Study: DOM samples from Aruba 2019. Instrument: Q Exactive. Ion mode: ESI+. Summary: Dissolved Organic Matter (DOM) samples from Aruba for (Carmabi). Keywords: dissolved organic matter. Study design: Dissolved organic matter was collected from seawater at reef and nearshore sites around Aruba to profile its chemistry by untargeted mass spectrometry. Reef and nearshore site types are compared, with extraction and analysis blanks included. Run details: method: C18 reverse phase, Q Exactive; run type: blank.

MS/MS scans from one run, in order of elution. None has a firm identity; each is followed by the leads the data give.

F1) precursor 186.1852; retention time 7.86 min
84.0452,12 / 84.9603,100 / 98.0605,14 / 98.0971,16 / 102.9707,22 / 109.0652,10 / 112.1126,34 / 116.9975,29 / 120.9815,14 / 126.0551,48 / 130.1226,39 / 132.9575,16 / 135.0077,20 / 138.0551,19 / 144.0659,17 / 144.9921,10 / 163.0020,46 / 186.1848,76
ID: Composition C11H24NO+; not identified further. A better scan would help confirm this.

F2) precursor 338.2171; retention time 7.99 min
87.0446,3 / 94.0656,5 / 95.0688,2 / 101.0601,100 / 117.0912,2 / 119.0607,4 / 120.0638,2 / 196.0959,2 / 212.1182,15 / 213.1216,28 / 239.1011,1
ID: Small ions: 101.0601 C5H9O2+. Candidate ion formulas, none certain: C15H32NO7+ (score 0.48, explains 51%). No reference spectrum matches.

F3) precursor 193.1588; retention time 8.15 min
79.0548,7 C6H7+ (C7H14O lost) / 81.0707,17 C6H9+ (C7H12O lost) / 91.0547,16 C7H7+ (C6H14O lost) / 93.0703,17 C7H9+ (C6H12O lost) / 95.0860,36 C7H11+ (C6H10O lost) / 105.0703,16 C8H9+ (C5H12O lost) / 107.0860,17 C8H11+ (C5H10O lost) / 109.0654,9 C7H9O+ (C6H12 lost) / 109.1015,21 C8H13+ (C5H8O lost) / 119.0494,60 / 119.0859,24 C9H11+ (C4H10O lost) / 120.0528,100 / 133.1014,31 C10H13+ (C3H8O lost) / 135.1167,7 C10H15+ (C3H6O lost) / 147.1168,20 C11H15+ (C2H6O lost) / 149.1326,12 C11H17+ (C2H4O lost) / 175.1482,61 C13H19+ (H2O lost) / 193.1591,68 C13H21O+ precursor
ID: Composition C13H21O+; not identified further. May be an in-source fragment. (p = 1.00)

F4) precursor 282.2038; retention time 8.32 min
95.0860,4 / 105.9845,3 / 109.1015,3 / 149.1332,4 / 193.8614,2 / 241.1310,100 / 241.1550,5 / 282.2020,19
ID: Composition C14H29NNaO3+; not identified further. Another ion of the same compound would help confirm this. Some main peaks are unassigned, so the spectrum may be mixed.

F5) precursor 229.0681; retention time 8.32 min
81.0705,6 C6H9+ (C8H4OS lost) / 82.0738,3 / 83.0861,4 / 84.0894,3 / 95.0860,12 / 96.0893,11 / 97.1015,3 / 98.1049,3 / 109.1015,7 / 110.1049,6 / 119.0859,2 / 134.1042,3 / 176.1516,12 / 194.1619,6 / 211.0580,3 / 212.0654,100 C14H12S+• / 214.0446,2 / 229.0682,64 C14H13OS+ precursor
ID: Tentative composition C14H13OS+. (p = 0.65)

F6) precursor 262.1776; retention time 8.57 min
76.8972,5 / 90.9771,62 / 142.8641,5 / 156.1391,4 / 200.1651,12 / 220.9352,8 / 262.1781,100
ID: Composition C14H25NNaO2+; not identified further. Another ion of the same compound would help confirm this.

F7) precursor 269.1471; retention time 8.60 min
81.0705,9 C6H9+ (C5H13N2NaO4 lost) / 93.0703,5 C7H9+ (C4H13N2NaO4 lost) / 95.0860,12 C7H11+ (C4H11N2NaO4 lost) / 107.0859,4 C8H11+ (C3H11N2NaO4 lost) / 109.1013,9 C8H13+ (C3H9N2NaO4 lost) / 119.0856,6 C9H11+ (C2H11N2NaO4 lost) / 121.1012,11 C9H13+ (C2H9N2NaO4 lost) / 131.0856,6 C10H11+ (CH11N2NaO4 lost) / 133.1013,5 C10H13+ (CH9N2NaO4 lost) / 135.1168,5 C10H15+ (CH7N2NaO4 lost) / 147.1167,4 C11H15+ (H7N2NaO4 lost) / 197.1327,7 / 215.1791,6 / 233.1533,12 / 233.1898,7 / 251.1647,6 / 251.2005,25 / 269.1472,100 C11H22N2NaO4+ precursor
ID: Tentative composition C11H22N2NaO4+. Another ion of the same compound would help confirm this. (p = 0.85)

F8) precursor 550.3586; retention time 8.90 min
83.0495,4 / 101.0605,17 C5H9O2+ / 111.0444,36 C6H7O2+ / 129.0548,49 C6H9O3+ / 147.0652,40 C6H11O4+ / 179.1065,5 C11H15O2+ / 183.1013,10 C10H15O3+ / 201.1121,72 C10H17O4+ / 207.1349,4 / 215.1279,45 C11H19O4+ / 287.1847,13 / 329.1594,10 / 401.2165,10 / 415.2323,100 / 467.0522,4 / 487.2871,17 / 550.3599,9 C27H52NO10+ precursor
ID: Tentative composition C27H52NO10+. (p = 0.51)

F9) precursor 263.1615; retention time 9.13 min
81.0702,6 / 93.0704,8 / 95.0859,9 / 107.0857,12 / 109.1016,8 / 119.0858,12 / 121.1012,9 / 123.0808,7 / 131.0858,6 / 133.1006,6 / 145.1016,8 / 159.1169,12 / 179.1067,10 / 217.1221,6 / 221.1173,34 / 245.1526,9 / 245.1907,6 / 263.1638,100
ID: Losses from the precursor: H2O to 245.1526. Small ions: 123.0808 C8H11O+, 121.1012 C9H13+, 109.1016 C8H13+, 107.0857 C8H11+, 95.0859 C7H11+, 93.0704 C7H9+, 81.0702 C6H9+. No formula scored well. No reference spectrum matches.

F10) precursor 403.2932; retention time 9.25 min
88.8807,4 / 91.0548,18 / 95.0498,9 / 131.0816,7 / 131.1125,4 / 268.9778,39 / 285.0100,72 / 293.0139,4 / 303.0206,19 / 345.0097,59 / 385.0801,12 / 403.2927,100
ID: Tentative composition C22H40N2NaO3+. Another ion of the same compound would help confirm this. Some main peaks are unassigned, so the spectrum may be mixed.

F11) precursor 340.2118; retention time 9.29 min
95.0861,6 C7H11+ / 107.0855,6 C8H11+ / 109.1013,10 C8H13+ / 113.0600,6 C6H9O2+ / 119.0861,8 C9H11+ / 137.0961,100 C9H13O+ / 149.0240,16 C8H5O3+ (C10H25NO2 lost) / 165.0909,31 C10H13O2+ (C8H17NO3 lost) / 173.0968,13 C12H13O+ (C6H17NO4 lost) / 231.1743,8 C16H23O+ (C2H7NO4 lost) / 259.1690,16 C17H23O2+ (CH7NO3 lost) / 277.1429,11 / 277.1800,23 C17H25O3+ (CH5NO2 lost) / 305.1411,11 / 305.1741,44 / 322.2530,7 / 323.1493,15 / 323.1849,77
ID: Likely formula C18H26O5 ([M+NH4]+, ion C18H30NO5+). (p = 0.80)

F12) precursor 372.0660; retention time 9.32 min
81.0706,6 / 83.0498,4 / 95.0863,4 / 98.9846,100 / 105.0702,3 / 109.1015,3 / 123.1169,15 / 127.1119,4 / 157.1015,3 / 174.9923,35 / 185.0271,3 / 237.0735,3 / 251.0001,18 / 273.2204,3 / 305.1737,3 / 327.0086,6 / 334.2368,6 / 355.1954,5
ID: Tentative composition C11H26Cl3NO4P+.

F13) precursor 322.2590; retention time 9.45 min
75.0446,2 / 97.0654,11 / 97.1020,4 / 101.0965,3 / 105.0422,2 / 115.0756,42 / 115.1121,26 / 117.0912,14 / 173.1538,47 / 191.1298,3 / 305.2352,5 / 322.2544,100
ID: Candidate ion formulas, none certain: C16H36NO5+ (score 0.84, explains 84%). Top candidate: [M+NH4]+ of C16H32O5. If C16H36NO5+: main product ions: 173.1538 C10H21O2+, 117.0912 C6H13O2+, 115.1121 C7H15O+, 115.0756 C6H11O2+, 101.0965 C6H13O+, 97.1020 C7H13+, 97.0654 C6H9O+, 75.0446 C3H7O2+. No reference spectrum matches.

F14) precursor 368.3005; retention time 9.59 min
87.0448,1 / 89.0602,100 C4H9O2+ / 107.0707,2 / 113.1329,3 / 117.0915,2 / 133.0860,50 C6H13O3+ / 151.0968,4 C6H15O4+ / 157.1585,4 / 177.1119,8 C8H17O4+ (C10H25NO2 lost) / 195.1227,3 / 201.1848,8 C12H25O2+ (C6H17NO4 lost) / 239.1491,19 C10H23O6+ (C8H19N lost) / 245.2123,3 / 259.2063,2 / 287.1998,1 / 305.2116,3 / 307.2502,2 / 351.2743,35 C18H39O6+ (NH3 lost)
ID: Likely 3,6,9,12,15-Pentaoxatricosan-1-ol, CCCCCCCCOCCOCCOCCOCCOCCO (C18H38O6, [M+NH4]+). Likely class: Organooxygen compounds. (p = 0.70).
Candidates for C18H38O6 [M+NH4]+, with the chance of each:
  3,6,9,12,15-Pentaoxatricosan-1-ol, CCCCCCCCOCCOCCOCCOCCOCCO (0.70)
  none of these (0.30)

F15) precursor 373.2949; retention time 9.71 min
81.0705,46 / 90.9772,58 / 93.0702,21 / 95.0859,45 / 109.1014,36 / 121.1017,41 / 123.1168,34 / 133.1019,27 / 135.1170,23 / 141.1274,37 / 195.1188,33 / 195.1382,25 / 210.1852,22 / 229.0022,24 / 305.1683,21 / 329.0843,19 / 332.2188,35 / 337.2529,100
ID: Small ions: 141.1274 C9H17O+, 135.1170 C10H15+, 133.1019 C10H13+, 123.1168 C9H15+, 121.1017 C9H13+, 109.1014 C8H13+, 95.0859 C7H11+, 93.0702 C7H9+, 81.0705 C6H9+. No formula scored well. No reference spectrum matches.

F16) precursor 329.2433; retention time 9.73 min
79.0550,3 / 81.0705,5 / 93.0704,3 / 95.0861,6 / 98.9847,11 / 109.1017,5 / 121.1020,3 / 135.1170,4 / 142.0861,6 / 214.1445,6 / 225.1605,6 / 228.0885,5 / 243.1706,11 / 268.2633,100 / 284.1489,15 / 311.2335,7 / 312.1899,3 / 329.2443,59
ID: Small ions: 142.0861 C7H12NO2+, 95.0861 C7H11+, 81.0705 C6H9+. No formula scored well. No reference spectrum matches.

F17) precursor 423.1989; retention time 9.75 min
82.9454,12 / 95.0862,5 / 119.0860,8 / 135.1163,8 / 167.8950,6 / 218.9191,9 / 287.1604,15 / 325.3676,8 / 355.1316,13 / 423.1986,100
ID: Composition C20H32NaO8+; not identified further. Another ion of the same compound would help confirm this.

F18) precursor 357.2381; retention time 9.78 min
90.9760,1 / 99.0797,1 / 110.0604,2 / 138.1275,2 / 142.0862,17 C7H12NO2+ / 144.1021,1 / 160.0954,1 / 211.1442,1 / 223.1443,5 C12H19N2O2+ (C6H14O3 lost) / 239.1394,2 / 242.1384,2 / 255.1702,37 C13H23N2O3+ (C5H10O2 lost) / 271.1644,1 / 293.1860,5 C16H25N2O3+ (C2H8O2 lost) / 295.2017,3 / 297.2168,1 / 325.2120,100 C17H29N2O4+ (CH4O lost) / 357.2389,21 C18H33N2O5+ precursor
ID: Likely formula C18H32N2O5 ([M+H]+, ion C18H33N2O5+). (p = 0.90)

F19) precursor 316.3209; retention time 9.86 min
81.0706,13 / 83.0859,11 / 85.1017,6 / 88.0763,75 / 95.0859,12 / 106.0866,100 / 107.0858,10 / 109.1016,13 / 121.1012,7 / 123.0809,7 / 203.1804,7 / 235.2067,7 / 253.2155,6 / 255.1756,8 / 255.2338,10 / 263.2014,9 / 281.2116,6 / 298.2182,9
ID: Candidate ion formulas, none certain: C19H42NO2+ (score 0.70, explains 60%). Top candidate: [M+H]+ of C19H41NO2. If C19H42NO2+: main product ions: 121.1012 C9H13+, 109.1016 C8H13+, 107.0858 C8H11+, 106.0866 C4H12NO2+, 95.0859 C7H11+, 88.0763 C4H10NO+, 85.1017 C6H13+, 83.0859 C6H11+, 81.0706 C6H9+. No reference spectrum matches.

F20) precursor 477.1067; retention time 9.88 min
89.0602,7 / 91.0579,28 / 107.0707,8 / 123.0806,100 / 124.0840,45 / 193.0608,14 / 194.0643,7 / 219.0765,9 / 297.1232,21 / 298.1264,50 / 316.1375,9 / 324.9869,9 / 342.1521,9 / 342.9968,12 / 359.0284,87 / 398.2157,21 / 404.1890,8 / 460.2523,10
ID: Small ions: 123.0806 C8H11O+, 107.0707 C4H11O3+, 89.0602 C4H9O2+. No formula scored well. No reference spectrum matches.

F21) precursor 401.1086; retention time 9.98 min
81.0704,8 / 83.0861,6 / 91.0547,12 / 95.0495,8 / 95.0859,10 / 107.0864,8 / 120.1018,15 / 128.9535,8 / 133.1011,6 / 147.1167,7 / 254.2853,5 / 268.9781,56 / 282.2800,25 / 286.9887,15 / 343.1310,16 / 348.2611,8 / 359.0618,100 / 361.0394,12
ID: Losses from the precursor: C3H6 to 359.0618. Small ions: 147.1167 C11H15+, 133.1011 C10H13+, 120.1018 C5H14NO2+, 95.0859 C7H11+, 95.0495 C6H7O+, 91.0547 C7H7+, 83.0861 C6H11+, 81.0704 C6H9+. No formula scored well. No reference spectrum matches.

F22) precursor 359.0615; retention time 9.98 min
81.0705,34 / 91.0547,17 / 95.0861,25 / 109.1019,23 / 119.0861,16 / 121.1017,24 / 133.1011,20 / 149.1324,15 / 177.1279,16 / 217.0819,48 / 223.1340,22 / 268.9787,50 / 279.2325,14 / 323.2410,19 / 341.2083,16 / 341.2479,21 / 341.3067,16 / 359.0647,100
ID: Small ions: 149.1324 C11H17+, 133.1011 C10H13+, 121.1017 C9H13+, 119.0861 C9H11+, 95.0861 C7H11+, 91.0547 C7H7+. No formula scored well. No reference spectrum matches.

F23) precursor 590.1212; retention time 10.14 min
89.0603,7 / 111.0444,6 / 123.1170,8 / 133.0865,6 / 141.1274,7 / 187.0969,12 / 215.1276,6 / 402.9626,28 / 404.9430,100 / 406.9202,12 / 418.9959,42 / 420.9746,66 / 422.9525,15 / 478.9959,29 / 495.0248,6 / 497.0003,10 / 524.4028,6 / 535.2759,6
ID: Small ions: 141.1274 C9H17O+, 133.0865 C6H13O3+, 123.1170 C9H15+, 111.0444 C6H7O2+, 89.0603 C4H9O2+. Candidate ion formulas, none certain: C19H28NO20+ (score 0.09, explains 72%). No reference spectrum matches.

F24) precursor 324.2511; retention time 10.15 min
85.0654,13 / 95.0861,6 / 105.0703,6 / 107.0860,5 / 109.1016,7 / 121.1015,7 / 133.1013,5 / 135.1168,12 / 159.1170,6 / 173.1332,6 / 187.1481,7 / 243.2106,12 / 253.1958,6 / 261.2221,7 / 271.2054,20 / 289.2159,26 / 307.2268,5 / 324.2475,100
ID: Losses from the precursor: H2O + NH3 to 289.2159. Small ions: 121.1015 C9H13+, 109.1016 C8H13+, 107.0860 C8H11+, 105.0703 C8H9+, 95.0861 C7H11+, 85.0654 C5H9O+. No formula scored well. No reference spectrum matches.

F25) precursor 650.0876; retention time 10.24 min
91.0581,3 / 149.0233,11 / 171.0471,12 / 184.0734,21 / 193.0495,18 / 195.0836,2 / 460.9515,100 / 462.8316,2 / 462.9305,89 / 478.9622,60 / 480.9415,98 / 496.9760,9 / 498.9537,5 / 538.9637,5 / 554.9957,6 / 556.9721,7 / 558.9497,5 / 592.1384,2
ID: Likely inorganic or metal-containing ion. (p = 0.65)
